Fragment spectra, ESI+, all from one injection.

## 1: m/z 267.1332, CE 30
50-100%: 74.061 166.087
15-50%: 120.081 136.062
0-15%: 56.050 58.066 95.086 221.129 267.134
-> [M+H]+ of C13H18N2O4; probably H-Thr-Phe-OH, CC(O)C(N)C(=O)NC(Cc1ccccc1)C(=O)O or a near isomer. Class: Carboxylic acids and derivatives. Estimated probability 0.77. Elutes at 5.3 min.
Ranked candidates for C13H18N2O4 [M+H]+: H-Thr-Phe-OH, CC(O)C(N)C(=O)NC(Cc1ccccc1)C(=O)O 0.77; something else 0.23

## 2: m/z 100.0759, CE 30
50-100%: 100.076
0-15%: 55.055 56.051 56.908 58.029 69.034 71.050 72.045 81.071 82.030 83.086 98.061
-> Peaks explained: 58.029 C2H4NO+, 55.055 C4H7+. Best ion formula, uncertain: C5H10NO+. Estimated probability 0.85. Elutes at 5.3 min.

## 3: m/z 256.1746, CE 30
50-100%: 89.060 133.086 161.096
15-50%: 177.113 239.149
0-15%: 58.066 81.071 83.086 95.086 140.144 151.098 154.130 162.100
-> Tentatively pentaethylene glycol, OCCOCCOCCOCCOCCO (C10H22O6, [M+NH4]+). Estimated probability 0.66. Elutes at 5.3 min.
Ranked candidates for C10H22O6 [M+NH4]+: pentaethylene glycol, OCCOCCOCCOCCOCCO 0.66; something else 0.34

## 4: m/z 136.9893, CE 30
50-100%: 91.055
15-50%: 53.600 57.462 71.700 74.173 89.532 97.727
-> Likely iron adduct ion: FeC2H9O3+. This scan alone may not settle the call. Estimated probability 0.93. Elutes at 5.3 min.

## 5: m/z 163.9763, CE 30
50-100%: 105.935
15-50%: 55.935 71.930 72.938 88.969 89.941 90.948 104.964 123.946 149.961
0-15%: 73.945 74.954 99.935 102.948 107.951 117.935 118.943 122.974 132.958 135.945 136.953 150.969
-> Reads as inorganic or metal-containing ion. Estimated probability 0.80. Elutes at 5.3 min.

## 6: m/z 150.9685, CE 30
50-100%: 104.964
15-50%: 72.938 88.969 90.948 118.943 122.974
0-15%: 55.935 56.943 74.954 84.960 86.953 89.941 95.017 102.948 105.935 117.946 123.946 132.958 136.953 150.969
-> Reads as inorganic or metal-containing ion. Estimated probability 0.80. Elutes at 5.3 min.

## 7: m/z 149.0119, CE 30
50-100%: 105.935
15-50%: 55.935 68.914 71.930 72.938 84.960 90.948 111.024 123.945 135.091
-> Reads as inorganic or metal-containing ion. Estimated probability 0.80. Elutes at 5.3 min.

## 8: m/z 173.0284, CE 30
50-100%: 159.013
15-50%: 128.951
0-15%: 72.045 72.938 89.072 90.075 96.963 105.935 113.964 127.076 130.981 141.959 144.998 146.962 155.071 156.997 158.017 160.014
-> Reads as inorganic or metal-containing ion. Estimated probability 0.80. Elutes at 5.3 min.

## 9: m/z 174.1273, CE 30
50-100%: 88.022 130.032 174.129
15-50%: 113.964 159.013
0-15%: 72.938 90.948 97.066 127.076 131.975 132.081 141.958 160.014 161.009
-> Best ion formula, uncertain: C12H16N+. This ion alone may not settle the call. Some main peaks are unassigned, so the spectrum may be mixed. The spectrum may be mixed. Elutes at 5.3 min.

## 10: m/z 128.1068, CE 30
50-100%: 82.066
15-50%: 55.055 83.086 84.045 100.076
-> C7H14NO+; most likely C7H13NO as [M+H]+. No structure assigned. Estimated probability 0.79. Elutes at 5.3 min.
Ranked candidates for C7H13NO [M+H]+: N-Cyclohexylformamide, O=CNC1CCCCC1 0.11; something else 0.89

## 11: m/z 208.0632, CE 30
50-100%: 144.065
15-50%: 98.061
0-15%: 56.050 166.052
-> Tentatively N-Acetylmethionine sulfoxide, CC(=O)NC(CCS(C)=O)C(=O)O (C7H13NO4S, [M+H]+). Class: Carboxylic acids and derivatives. Estimated probability 0.65. Elutes at 5.3 min.
Ranked candidates for C7H13NO4S [M+H]+: N-Acetylmethionine sulfoxide, CC(=O)NC(CCS(C)=O)C(=O)O 0.65; something else 0.35

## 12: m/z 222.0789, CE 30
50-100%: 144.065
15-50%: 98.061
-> C8H16NO4S+; most likely C8H15NO4S as [M+H]+. No structure assigned. Estimated probability 0.74. Elutes at 5.4 min.
Ranked candidates for C8H15NO4S [M+H]+: 2-acetamido-4-(2-hydroxyethylsulfanyl)butanoic acid, CC(=O)NC(CCSCCO)C(=O)O 0.28; 2-acetamido-4-ethylsulfinylbutanoic acid, CCS(=O)CCC(NC(C)=O)C(=O)O 0.14; something else 0.58

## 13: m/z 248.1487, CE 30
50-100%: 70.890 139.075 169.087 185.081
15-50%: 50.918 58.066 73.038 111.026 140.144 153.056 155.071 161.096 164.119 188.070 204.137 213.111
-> Best ion formula, uncertain: C11H22NO5+. This scan alone may not settle the call. Estimated probability 0.70. Elutes at 5.4 min.

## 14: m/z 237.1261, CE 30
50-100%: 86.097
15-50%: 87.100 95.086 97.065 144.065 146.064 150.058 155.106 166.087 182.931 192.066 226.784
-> Neutral losses: C3H9NO2 to 146.064. By mass alone: 97.065 C6H9O+, 95.086 C7H11+, 86.097 C5H12N+. Commonly read as 86.097 (leucine or isoleucine immonium), though other structures fit. Elutes at 5.4 min.

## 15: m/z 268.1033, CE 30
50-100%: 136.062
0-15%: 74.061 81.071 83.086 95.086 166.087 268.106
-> Peaks explained: 136.062 C5H6N5+, 74.061 C3H8NO+. [M+H]+ of C10H13N5O4; probably Adenosine, Nc1ncnc2c1ncn2C1OC(CO)C(O)C1O or a near isomer. Estimated probability 0.78. Elutes at 5.4 min.
Ranked candidates for C10H13N5O4 [M+H]+: Adenosine, Nc1ncnc2c1ncn2C1OC(CO)C(O)C1O 0.39; something else 0.61

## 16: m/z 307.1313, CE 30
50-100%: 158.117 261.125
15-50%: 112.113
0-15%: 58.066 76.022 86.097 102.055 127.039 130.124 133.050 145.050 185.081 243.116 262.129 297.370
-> By mass alone: 127.039 C6H7O3+, 112.113 C7H14N+, 86.097 C5H12N+. Elutes at 5.4 min.

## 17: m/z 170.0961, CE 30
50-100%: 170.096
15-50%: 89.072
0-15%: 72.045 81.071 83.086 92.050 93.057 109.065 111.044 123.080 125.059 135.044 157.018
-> The ion is C12H12N+. Elutes at 5.4 min.

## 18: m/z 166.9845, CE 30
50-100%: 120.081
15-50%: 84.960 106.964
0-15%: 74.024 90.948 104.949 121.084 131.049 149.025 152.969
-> Reads as inorganic or metal-containing ion. Estimated probability 0.80. Elutes at 5.4 min.

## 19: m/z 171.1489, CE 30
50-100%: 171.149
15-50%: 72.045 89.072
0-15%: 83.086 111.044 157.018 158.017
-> Tentatively 3-Cyclohexyl-1,1-dimethylurea, CN(C)C(=O)NC1CCCCC1 (C9H18N2O, [M+H]+). Estimated probability 0.65. Elutes at 5.4 min.
Ranked candidates for C9H18N2O [M+H]+: 3-Cyclohexyl-1,1-dimethylurea, CN(C)C(=O)NC1CCCCC1 0.65; something else 0.35

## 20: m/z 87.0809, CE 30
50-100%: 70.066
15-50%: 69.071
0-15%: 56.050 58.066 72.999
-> Neutral losses: H2O to 69.071. By mass alone: 69.071 C5H9+, 56.050 C3H6N+. Elutes at 5.4 min.

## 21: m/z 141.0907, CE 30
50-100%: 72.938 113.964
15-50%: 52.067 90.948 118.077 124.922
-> The ion is C8H13O2+. This scan alone may not settle the call. Some main peaks are unassigned, so the spectrum may be mixed. Elutes at 5.5 min.

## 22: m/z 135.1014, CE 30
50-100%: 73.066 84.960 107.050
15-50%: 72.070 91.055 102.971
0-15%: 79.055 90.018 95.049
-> The ion is C6H15O3+. Some main peaks are unassigned, so the spectrum may be mixed. Elutes at 5.5 min.

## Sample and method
Species: Homo sapiens
Acquired on: Agilent 6545 QTOF
Preparation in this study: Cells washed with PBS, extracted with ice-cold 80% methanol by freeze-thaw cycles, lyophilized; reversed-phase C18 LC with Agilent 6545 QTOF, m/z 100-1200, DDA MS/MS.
Material: breast cancer cells
Genotype: KDM2B knockdown (shKDM2B)
Extract: 80% methanol
Strain: MDA-MB-231
This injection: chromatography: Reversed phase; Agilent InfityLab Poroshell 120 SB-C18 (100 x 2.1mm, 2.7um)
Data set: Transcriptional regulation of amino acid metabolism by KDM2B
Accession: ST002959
